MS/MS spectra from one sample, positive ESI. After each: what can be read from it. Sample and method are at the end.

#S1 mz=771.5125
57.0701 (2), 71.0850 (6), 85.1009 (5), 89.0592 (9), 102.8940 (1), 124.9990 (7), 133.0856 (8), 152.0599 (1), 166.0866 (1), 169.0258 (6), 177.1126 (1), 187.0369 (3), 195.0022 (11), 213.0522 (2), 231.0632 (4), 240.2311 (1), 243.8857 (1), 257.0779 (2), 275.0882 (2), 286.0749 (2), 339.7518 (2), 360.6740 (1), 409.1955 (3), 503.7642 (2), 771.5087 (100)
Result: Fragments with one fitting formula: 89.0592 C4H9O2+, 85.1009 C6H13+, 71.0850 C5H11+, 57.0701 C4H9+. Possible markers: 89.0592 (polyethylene glycol unit). RT = 12.5 min

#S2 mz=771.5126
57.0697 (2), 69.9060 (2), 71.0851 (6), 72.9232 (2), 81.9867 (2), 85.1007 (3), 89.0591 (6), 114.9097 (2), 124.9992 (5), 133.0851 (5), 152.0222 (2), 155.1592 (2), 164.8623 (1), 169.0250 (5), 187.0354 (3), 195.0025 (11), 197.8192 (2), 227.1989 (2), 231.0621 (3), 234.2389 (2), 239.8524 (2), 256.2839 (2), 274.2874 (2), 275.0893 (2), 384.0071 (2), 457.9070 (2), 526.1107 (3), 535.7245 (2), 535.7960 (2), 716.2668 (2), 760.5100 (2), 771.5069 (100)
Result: Fragments with one fitting formula: 89.0591 C4H9O2+, 85.1007 C6H13+, 71.0851 C5H11+, 57.0697 C4H9+. Possible markers: 89.0591 (polyethylene glycol unit). RT = 12.8 min

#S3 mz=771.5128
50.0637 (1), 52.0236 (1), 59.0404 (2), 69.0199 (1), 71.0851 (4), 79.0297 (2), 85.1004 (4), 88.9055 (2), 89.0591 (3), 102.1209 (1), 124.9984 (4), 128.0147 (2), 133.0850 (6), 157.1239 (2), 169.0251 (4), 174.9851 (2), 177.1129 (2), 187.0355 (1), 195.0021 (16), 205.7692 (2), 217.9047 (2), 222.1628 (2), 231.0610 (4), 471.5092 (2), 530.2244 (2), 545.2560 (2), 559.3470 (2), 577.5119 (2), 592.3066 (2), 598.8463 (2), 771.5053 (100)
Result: Fragments with one fitting formula: 89.0591 C4H9O2+, 85.1004 C6H13+, 71.0851 C5H11+. Possible markers: 89.0591 (polyethylene glycol unit). RT = 13.8 min

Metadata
Source given for the study: environmental samples
Instrument: LTQ Orbitrap Elite
Study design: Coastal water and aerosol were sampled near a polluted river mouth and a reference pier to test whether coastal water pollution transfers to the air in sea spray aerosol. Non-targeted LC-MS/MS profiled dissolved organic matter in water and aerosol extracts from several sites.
Sample metadata: material: seawater or river water; latitude and longitude as deposited: 32.54 N, 117.13 W; method: LC-MS/MS positive mode, LTQ Orbitrap Elite; site: Border Field; setting: surf zone; extract: PPL solid-phase extraction
Project: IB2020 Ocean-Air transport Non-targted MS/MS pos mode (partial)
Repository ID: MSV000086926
